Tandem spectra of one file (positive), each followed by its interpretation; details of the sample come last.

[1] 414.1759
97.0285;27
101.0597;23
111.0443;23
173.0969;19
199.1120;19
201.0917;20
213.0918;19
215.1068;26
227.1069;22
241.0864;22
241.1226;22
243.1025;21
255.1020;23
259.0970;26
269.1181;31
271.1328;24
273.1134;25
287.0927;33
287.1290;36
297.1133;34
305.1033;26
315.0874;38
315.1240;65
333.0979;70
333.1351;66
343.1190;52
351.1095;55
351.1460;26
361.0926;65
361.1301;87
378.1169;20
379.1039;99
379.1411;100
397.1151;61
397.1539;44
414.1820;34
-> C19H28NO9+; most likely C19H24O9 as [M+NH4]+. No structure assigned. Retention 3.1 min.

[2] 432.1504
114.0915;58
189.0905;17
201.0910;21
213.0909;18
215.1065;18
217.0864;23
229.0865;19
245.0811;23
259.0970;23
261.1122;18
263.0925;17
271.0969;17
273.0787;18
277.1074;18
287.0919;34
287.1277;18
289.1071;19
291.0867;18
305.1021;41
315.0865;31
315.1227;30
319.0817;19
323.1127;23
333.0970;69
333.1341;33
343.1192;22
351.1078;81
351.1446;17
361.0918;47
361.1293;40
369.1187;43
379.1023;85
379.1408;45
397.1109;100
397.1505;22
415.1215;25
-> Composition C18H26NO11+; not identified further. Retention 2.7 min.
Annotated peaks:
  189.0905 C12H13O2+
  201.0910 C13H13O2+
  213.0909 C14H13O2+
  215.1065 C14H15O2+
  217.0864 C13H13O3+
  229.0865 C14H13O3+
  259.0970 C15H15O4+ (C3H11NO7 lost)
  261.1122 C15H17O4+ (C3H9NO7 lost)
  263.0925 C14H15O5+ (C4H11NO6 lost)
  271.0969 C16H15O4+ (C2H11NO7 lost)
  277.1074 C15H17O5+ (C3H9NO6 lost)
  287.0919 C16H15O5+ (C2H11NO6 lost)
  287.1277 C17H19O4+ (CH7NO7 lost)
  289.1071 C16H17O5+ (C2H9NO6 lost)
  291.0867 C15H15O6+ (C3H11NO5 lost)
  305.1021 C16H17O6+ (C2H9NO5 lost)
  315.0865 C17H15O6+ (CH11NO5 lost)
  319.0817 C16H15O7+ (C2H11NO4 lost)
  323.1127 C16H19O7+ (C2H7NO4 lost)
  333.0970 C17H17O7+ (CH9NO4 lost)
  351.1078 C17H19O8+ (CH7NO3 lost)
  361.0918 C18H17O8+ (H9NO3 lost)
  369.1187 C17H21O9+ (CH5NO2 lost)
  379.1023 C18H19O9+ (2 H2O + NH3 lost)

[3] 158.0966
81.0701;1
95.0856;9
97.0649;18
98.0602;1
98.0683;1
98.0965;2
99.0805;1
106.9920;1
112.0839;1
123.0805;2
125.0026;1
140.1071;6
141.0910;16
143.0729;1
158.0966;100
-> Best ion formula, uncertain: C11H12N+. This spectrum alone may not be enough to confirm it. Retention 3.0 min.

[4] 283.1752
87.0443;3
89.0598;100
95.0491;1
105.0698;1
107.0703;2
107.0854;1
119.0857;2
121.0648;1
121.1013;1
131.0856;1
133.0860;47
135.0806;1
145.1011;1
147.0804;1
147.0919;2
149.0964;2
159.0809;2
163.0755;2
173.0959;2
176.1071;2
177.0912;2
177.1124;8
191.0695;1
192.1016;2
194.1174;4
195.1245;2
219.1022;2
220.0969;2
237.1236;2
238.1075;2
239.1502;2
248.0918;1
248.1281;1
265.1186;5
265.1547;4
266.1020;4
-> [M+H]+ of C12H26O7, probably Hexaethylene glycol, OCCOCCOCCOCCOCCOCCO. Likely class: Organooxygen compounds. Retention 2.9 min.
Chance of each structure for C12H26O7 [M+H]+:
  Hexaethylene glycol, OCCOCCOCCOCCOCCOCCO (0.83)
  other (0.17)
Annotated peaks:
  89.0598 C4H9O2+ (C8H18O5 lost)
  133.0860 C6H13O3+ (C6H14O4 lost)
  177.1124 C8H17O4+ (C4H10O3 lost)

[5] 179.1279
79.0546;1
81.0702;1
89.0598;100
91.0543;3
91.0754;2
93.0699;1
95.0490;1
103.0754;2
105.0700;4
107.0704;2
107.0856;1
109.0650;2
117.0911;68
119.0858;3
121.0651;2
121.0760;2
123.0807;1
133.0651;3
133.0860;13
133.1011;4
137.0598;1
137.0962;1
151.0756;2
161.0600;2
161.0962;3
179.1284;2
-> Tentatively 2-[2-(2-Ethoxyethoxy)ethoxy]ethanol, CCOCCOCCOCCO or a related isomer (C8H18O4, [M+H]+). Likely class: Organooxygen compounds. Retention 3.1 min.
Chance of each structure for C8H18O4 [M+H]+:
  2-[2-(2-Ethoxyethoxy)ethoxy]ethanol, CCOCCOCCOCCO (0.28)
  other (0.72)
Annotated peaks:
  89.0598 C4H9O2+ (C4H10O2 lost)
  117.0911 C6H13O2+ (C2H6O2 lost)
  133.0860 C6H13O3+ (C2H6O lost)
  179.1284 precursor

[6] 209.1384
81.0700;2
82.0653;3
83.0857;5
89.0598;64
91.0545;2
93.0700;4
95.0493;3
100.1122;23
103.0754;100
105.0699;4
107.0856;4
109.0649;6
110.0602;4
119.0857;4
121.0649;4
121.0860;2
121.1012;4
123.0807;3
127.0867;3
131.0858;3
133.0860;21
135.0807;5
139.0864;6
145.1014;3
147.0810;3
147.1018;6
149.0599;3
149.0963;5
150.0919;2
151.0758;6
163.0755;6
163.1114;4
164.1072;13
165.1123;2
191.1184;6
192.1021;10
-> Tentatively COCCOCCOCCOCCO (C9H20O5, [M+H]+). Retention 2.9 min.
Chance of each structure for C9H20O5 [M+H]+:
  COCCOCCOCCOCCO (0.57)
  other (0.43)
Annotated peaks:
  83.0857 C6H11+ (C3H10O5 lost)
  89.0598 C4H9O2+ (C5H12O3 lost)
  93.0700 C7H9+ (C2H12O5 lost)
  103.0754 C5H11O2+ (C4H10O3 lost)
  109.0649 C7H9O+ (C2H12O4 lost)
  121.0649 C8H9O+ (CH12O4 lost)
  133.0860 C6H13O3+ (C3H8O2 lost)
  147.1018 C7H15O3+ (C2H6O2 lost)

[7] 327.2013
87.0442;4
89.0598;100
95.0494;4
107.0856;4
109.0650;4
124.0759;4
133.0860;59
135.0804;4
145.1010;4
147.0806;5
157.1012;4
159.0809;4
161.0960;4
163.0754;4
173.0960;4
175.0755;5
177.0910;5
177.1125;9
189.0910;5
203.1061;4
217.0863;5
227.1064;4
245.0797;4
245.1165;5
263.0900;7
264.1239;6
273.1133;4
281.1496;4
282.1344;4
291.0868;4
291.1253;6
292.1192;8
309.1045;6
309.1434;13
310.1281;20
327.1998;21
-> Tentatively heptaethylene glycol, OCCOCCOCCOCCOCCOCCOCCO or a related isomer (C14H30O8, [M+H]+). Retention 3.2 min.
Chance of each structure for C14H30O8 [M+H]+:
  heptaethylene glycol, OCCOCCOCCOCCOCCOCCOCCO (0.14)
  other (0.86)
Annotated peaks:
  89.0598 C4H9O2+
  95.0494 C6H7O+
  109.0650 C7H9O+
  133.0860 C6H13O3+ (C8H18O5 lost)
  147.0806 C10H11O+ (C4H20O7 lost)
  173.0960 C12H13O+ (C2H18O7 lost)
  175.0755 C11H11O2+ (C3H20O6 lost)
  177.0910 C11H13O2+ (C3H18O6 lost)
  177.1125 C8H17O4+ (C6H14O4 lost)
  327.1998 precursor

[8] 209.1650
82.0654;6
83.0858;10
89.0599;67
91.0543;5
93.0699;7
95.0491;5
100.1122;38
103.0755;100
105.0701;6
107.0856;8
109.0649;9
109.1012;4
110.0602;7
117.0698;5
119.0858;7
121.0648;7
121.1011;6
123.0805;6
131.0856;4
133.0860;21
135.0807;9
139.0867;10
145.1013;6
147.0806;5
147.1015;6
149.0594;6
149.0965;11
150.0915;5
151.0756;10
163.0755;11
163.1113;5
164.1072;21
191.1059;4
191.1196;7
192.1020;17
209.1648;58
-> Best ion formula, uncertain: C12H21N2O+. This scan alone may not settle the call. Some main peaks are unassigned, so the spectrum may be mixed. Retention 2.9 min.

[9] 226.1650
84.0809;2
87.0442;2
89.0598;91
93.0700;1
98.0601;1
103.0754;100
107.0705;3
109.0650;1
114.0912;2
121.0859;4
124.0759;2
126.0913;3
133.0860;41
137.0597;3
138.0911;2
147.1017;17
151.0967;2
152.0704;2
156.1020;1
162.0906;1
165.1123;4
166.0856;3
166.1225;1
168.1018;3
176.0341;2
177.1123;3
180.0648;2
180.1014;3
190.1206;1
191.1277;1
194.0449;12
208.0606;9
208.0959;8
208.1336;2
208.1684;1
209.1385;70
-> [M+NH4]+ of C9H20O5, probably COCCOCCOCCOCCO. Likely class: Organooxygen compounds. Retention 2.7 min.
Chance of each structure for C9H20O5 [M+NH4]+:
  COCCOCCOCCOCCO (0.70)
  other (0.30)
Annotated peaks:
  89.0598 C4H9O2+ (C5H15NO3 lost)
  103.0754 C5H11O2+ (C4H13NO3 lost)
  133.0860 C6H13O3+ (C3H11NO2 lost)
  147.1017 C7H15O3+ (C2H9NO2 lost)
  209.1385 C9H21O5+ (NH3 lost)

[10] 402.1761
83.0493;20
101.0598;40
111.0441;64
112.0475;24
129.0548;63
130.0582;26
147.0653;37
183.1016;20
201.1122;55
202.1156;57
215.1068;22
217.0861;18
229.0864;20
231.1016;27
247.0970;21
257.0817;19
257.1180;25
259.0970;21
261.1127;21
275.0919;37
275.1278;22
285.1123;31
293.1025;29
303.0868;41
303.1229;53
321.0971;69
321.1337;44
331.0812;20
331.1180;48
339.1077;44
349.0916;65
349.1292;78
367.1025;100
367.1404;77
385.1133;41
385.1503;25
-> C18H28NO9+; most likely C18H24O9 as [M+NH4]+. No structure assigned. Retention 3.2 min.
Annotated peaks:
  83.0493 C5H7O+
  101.0598 C5H9O2+
  111.0441 C6H7O2+
  129.0548 C6H9O3+
  147.0653 C6H11O4+
  183.1016 C10H15O3+
  201.1122 C10H17O4+
  215.1068 C14H15O2+ (C4H13NO7 lost)
  217.0861 C13H13O3+ (C5H15NO6 lost)
  257.0817 C15H13O4+ (C3H15NO5 lost)
  257.1180 C16H17O3+ (C2H11NO6 lost)
  259.0970 C15H15O4+ (C3H13NO5 lost)
  261.1127 C15H17O4+ (C3H11NO5 lost)
  275.0919 C15H15O5+ (C3H13NO4 lost)
  275.1278 C16H19O4+ (C2H9NO5 lost)
  285.1123 C17H17O4+ (CH11NO5 lost)
  293.1025 C15H17O6+ (C3H11NO3 lost)
  303.0868 C16H15O6+ (C2H13NO3 lost)
  303.1229 C17H19O5+ (CH9NO4 lost)
  321.0971 C16H17O7+ (C2H11NO2 lost)
  321.1337 C17H21O6+ (CH7NO3 lost)
  331.1180 C18H19O6+ (H9NO3 lost)
  339.1077 C16H19O8+ (C2H9NO lost)
  349.1292 C18H21O7+ (2 H2O + NH3 lost)
  385.1503 C18H25O9+ (NH3 lost)

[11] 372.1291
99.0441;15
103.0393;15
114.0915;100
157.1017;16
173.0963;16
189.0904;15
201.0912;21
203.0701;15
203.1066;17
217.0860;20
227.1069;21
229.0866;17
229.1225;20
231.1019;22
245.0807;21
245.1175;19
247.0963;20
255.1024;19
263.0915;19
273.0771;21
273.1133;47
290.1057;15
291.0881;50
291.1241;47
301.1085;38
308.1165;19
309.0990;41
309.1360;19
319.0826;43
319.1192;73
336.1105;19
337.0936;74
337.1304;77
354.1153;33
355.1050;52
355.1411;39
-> Composition C16H22NO9+; not identified further. Retention 2.7 min.

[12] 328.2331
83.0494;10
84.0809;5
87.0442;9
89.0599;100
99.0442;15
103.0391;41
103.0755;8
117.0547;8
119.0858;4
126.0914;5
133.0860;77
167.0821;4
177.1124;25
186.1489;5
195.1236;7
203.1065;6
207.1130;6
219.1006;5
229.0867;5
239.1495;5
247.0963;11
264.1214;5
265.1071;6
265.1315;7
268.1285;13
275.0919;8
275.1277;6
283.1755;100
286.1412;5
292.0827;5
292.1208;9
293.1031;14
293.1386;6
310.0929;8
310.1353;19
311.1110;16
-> C14H34NO7+; most likely C14H30O7 as [M+NH4]+. No structure assigned. Likely class: Organooxygen compounds. Retention 3.0 min.
Chance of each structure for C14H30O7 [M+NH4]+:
  CCOCCOCCOCCOCCOCCOCCO (0.38)
  CCC(O)COCCOCCOCCOCCOCCO (0.04)
  other (0.58)
Annotated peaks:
  83.0494 C5H7O+
  87.0442 C4H7O2+
  89.0599 C4H9O2+
  99.0442 C5H7O2+
  103.0391 C4H7O3+
  103.0755 C5H11O2+
  117.0547 C5H9O3+
  119.0858 C9H11+
  133.0860 C6H13O3+ (C8H21NO4 lost)
  177.1124 C8H17O4+ (C6H17NO3 lost)
  195.1236 C8H19O5+ (C6H15NO2 lost)
  239.1495 C10H23O6+ (C4H11NO lost)
  283.1755 C12H27O7+ (C2H7N lost)

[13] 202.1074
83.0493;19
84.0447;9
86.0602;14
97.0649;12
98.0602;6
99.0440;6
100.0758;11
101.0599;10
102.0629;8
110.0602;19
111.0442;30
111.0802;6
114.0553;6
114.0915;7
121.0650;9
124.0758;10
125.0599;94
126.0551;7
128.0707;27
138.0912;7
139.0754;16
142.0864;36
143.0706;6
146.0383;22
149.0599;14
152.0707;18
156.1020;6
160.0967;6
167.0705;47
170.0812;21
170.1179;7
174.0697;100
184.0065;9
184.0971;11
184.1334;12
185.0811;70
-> Mass differences fit NH3 to 185.0811, H2O + NH3 to 167.0705, C2H4O2 to 142.0864, C3H9NO2 to 111.0442. By mass alone: 170.1179 C9H16NO2+, 170.0812 C8H12NO3+, 160.0967 C7H14NO3+, 156.1020 C8H14NO2+, 143.0706 C7H11O3+, 142.0864 C7H12NO2+, 139.0754 C8H11O2+, 138.0912 C8H12NO+, 128.0707 C6H10NO2+, 126.0551 C6H8NO2+, 125.0599 C7H9O2+, 124.0758 C7H10NO+, 114.0915 C6H12NO+, 114.0553 C5H8NO2+, 111.0802 C7H11O+, 111.0442 C6H7O2+, 110.0602 C6H8NO+, 101.0599 C5H9O2+, 100.0758 C5H10NO+, 99.0440 C5H7O2+, 98.0602 C5H8NO+, 97.0649 C6H9O+, 86.0602 C4H8NO+, 84.0447 C4H6NO+, 83.0493 C5H7O+. Retention 2.8 min.

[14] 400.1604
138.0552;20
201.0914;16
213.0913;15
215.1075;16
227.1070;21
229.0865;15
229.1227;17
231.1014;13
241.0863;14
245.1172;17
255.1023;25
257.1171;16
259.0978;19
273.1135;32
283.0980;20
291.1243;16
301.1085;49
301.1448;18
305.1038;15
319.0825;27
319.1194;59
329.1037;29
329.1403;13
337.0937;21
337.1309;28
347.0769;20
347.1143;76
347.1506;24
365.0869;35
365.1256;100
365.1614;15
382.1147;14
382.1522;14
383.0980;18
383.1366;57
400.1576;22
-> Composition C18H26NO9+; not identified further. Retention 3.0 min.

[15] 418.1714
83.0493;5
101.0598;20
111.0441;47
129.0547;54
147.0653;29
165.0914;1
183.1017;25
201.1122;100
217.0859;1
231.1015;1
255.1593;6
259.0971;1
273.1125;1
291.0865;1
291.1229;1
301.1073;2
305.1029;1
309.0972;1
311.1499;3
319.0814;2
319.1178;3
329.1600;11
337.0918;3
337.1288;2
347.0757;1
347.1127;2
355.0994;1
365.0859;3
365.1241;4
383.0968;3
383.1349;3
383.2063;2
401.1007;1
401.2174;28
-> Best ion formula, uncertain: C18H28NO10+. This scan alone may not settle the call. Retention 2.8 min.
Annotated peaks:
  83.0493 C5H7O+
  101.0598 C5H9O2+
  111.0441 C6H7O2+
  129.0547 C6H9O3+
  147.0653 C6H11O4+
  183.1017 C10H15O3+
  201.1122 C10H17O4+
  255.1593 C14H23O4+ (C4H5NO6 lost)
  329.1600 C16H25O7+ (C2H3NO3 lost)

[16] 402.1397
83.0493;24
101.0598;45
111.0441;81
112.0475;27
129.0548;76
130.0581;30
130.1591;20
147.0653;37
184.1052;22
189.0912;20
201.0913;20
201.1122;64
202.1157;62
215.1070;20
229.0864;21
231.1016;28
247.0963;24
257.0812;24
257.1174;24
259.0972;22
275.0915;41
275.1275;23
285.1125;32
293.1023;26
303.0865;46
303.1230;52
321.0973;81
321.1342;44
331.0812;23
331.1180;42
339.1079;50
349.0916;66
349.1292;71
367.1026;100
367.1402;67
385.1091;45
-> C17H24NO10+; most likely C17H20O10 as [M+NH4]+. No structure assigned. Retention 3.0 min.
Annotated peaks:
  83.0493 C5H7O+
  101.0598 C5H9O2+
  111.0441 C6H7O2+
  129.0548 C6H9O3+
  147.0653 C6H11O4+
  189.0912 C12H13O2+
  201.0913 C13H13O2+
  201.1122 C10H17O4+
  215.1070 C14H15O2+ (C3H9NO8 lost)
  229.0864 C14H13O3+ (C3H11NO7 lost)
  231.1016 C14H15O3+ (C3H9NO7 lost)
  247.0963 C14H15O4+ (C3H9NO6 lost)
  257.0812 C15H13O4+ (C2H11NO6 lost)
  257.1174 C16H17O3+ (CH7NO7 lost)
  259.0972 C15H15O4+ (C2H9NO6 lost)
  275.0915 C15H15O5+ (C2H9NO5 lost)
  275.1275 C16H19O4+ (CH5NO6 lost)
  293.1023 C15H17O6+ (C2H7NO4 lost)
  303.0865 C16H15O6+ (CH9NO4 lost)
  321.0973 C16H17O7+ (CH7NO3 lost)
  331.0812 C17H15O7+ (H9NO3 lost)
  339.1079 C16H19O8+ (CH5NO2 lost)
  349.0916 C17H17O8+ (2 H2O + NH3 lost)
  367.1026 C17H19O9+ (H2O + NH3 lost)

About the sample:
Source given for the study: environmental samples
Acquired on: Q Exactive
Study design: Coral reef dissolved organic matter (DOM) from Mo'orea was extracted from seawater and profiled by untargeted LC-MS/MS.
Method: Q Exactive LC-MS/MS, PPL extract
Setting: coral reef, Mo'orea
Material: seawater DOM (PPL extract)
Project: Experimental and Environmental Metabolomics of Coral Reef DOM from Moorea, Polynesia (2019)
